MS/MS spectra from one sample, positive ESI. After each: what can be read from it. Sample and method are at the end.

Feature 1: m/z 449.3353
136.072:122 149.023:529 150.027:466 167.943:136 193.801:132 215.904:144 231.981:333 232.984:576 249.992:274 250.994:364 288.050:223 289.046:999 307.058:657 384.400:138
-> Best ion formula, uncertain: C26H45N2O4+. A better scan would help confirm this. Some main peaks are unassigned, so the spectrum may be mixed. Retention time: 30.0 min.

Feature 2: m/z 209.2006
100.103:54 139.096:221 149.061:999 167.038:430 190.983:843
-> Composition C13H25N2+; not identified further. A better scan would help confirm this. Some main peaks are unassigned, so the spectrum may be mixed. Retention time: 30.0 min.

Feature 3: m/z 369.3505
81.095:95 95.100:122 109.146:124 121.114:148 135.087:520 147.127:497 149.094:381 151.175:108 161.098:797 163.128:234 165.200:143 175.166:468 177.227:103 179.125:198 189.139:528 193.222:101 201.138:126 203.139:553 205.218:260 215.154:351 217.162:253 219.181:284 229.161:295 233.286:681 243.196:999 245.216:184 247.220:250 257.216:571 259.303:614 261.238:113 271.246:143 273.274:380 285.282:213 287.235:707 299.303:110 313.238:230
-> Composition C27H45+; not identified further. A better scan would help confirm this. Some main peaks are unassigned, so the spectrum may be mixed. Retention time: 30.2 min.

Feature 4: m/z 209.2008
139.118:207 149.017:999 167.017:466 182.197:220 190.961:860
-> Composition C13H25N2+; not identified further. A better scan would help confirm this. Some main peaks are unassigned, so the spectrum may be mixed. Retention time: 30.2 min.

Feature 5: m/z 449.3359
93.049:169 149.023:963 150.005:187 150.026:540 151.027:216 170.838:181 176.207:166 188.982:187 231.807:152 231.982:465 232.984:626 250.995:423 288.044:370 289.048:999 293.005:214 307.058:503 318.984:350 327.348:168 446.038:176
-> Best ion formula, uncertain: C26H45N2O4+. A better scan would help confirm this. Retention time: 30.3 min.

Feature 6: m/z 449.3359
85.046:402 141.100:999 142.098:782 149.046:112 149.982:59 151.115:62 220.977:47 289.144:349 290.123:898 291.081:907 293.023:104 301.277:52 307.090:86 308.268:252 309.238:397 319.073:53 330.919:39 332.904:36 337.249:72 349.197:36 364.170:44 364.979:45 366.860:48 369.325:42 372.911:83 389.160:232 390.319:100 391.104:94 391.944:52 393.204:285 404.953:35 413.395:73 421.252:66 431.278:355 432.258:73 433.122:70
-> Best ion formula, uncertain: C26H45N2O4+. A better scan would help confirm this. Some main peaks are unassigned, so the spectrum may be mixed. Retention time: 30.3 min.

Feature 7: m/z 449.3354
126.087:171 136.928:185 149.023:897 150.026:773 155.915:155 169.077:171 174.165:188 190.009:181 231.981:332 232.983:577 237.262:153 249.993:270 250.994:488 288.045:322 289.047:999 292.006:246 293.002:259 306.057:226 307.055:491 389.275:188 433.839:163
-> Best ion formula, uncertain: C26H45N2O4+. A better scan would help confirm this. Retention time: 30.5 min.

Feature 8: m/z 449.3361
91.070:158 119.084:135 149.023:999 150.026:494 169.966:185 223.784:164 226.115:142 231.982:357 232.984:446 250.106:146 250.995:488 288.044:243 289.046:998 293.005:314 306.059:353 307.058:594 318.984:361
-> Best ion formula, uncertain: C26H45N2O4+. A better scan would help confirm this. Retention time: 30.7 min.

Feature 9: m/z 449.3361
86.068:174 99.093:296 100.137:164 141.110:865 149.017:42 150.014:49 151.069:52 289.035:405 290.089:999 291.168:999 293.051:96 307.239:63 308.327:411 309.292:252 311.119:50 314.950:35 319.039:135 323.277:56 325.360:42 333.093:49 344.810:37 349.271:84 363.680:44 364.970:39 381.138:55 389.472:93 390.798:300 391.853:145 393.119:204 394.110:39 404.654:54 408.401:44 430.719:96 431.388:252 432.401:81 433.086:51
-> Best ion formula, uncertain: C26H45N2O4+. A better scan would help confirm this. Some main peaks are unassigned, so the spectrum may be mixed. Retention time: 30.7 min.

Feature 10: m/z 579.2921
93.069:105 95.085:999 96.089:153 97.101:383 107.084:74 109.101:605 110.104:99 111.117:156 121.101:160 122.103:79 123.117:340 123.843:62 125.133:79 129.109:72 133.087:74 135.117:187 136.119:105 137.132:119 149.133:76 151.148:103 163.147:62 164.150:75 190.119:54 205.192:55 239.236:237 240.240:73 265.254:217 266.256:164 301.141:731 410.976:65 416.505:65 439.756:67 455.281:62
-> Fragments with one fitting formula: 163.147 C12H19+, 151.148 C11H19+, 149.133 C11H17+, 137.132 C10H17+, 135.117 C10H15+, 125.133 C9H17+, 123.117 C9H15+, 121.101 C9H13+, 111.117 C8H15+, 109.101 C8H13+, 97.101 C7H13+, 95.085 C7H11+, 93.069 C7H9+. Retention time: 30.8 min.

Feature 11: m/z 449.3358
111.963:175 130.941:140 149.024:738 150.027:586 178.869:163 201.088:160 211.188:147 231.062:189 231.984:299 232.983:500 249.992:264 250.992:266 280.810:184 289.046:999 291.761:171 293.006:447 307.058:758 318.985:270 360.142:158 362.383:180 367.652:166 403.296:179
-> Best ion formula, uncertain: C26H45N2O4+. A better scan would help confirm this. Retention time: 30.9 min.

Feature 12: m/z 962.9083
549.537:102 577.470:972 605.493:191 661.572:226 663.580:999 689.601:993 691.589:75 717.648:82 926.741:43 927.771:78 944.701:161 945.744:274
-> Composition C61H120NO6+; not identified further. A better scan would help confirm this. Some main peaks are unassigned, so the spectrum may be mixed. Retention time: 31.0 min.

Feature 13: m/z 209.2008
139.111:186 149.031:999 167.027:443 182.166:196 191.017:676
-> Reads as siloxane background ion. A better scan would help confirm this. Retention time: 31.0 min.

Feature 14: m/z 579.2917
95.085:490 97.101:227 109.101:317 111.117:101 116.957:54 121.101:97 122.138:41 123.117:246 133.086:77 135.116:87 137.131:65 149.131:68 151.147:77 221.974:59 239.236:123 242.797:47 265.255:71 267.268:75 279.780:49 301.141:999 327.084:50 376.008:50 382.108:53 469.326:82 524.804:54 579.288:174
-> Best ion formula, uncertain: C32H44NaO8+. Retention time: 31.0 min.
Fragment ions: m/z 95.085 C7H11+ | m/z 97.101 C7H13+ | m/z 109.101 C8H13+ | m/z 111.117 C8H15+ | m/z 121.101 C9H13+ | m/z 123.117 C9H15+ | m/z 135.116 C10H15+ | m/z 137.131 C10H17+ | m/z 149.131 C11H17+ | m/z 151.147 C11H19+ | m/z 239.236 C16H31O+ | m/z 267.268 C18H35O+ | m/z 301.141 C16H22NaO4+ | m/z 327.084 C16H16NaO6+ | m/z 579.288 precursor

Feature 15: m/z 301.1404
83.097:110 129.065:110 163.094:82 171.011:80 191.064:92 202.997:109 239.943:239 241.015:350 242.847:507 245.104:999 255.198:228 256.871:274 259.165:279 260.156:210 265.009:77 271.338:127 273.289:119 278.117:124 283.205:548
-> Best ion formula, uncertain: C16H22NaO4+. A better scan would help confirm this. Retention time: 31.1 min.

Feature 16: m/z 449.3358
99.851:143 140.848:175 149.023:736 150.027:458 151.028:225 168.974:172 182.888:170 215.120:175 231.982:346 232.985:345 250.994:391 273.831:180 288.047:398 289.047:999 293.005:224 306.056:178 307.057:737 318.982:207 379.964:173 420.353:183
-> Best ion formula, uncertain: C26H45N2O4+. A better scan would help confirm this. Retention time: 31.1 min.

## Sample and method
Organism or sample type: Homo sapiens
Extract: modified Folch chloroform/methanol
Method: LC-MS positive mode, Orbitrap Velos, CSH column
Material: plasma
Data set: From prevention to disease perturbations: A multi-omic assessment of exercise and myocardial infarctions
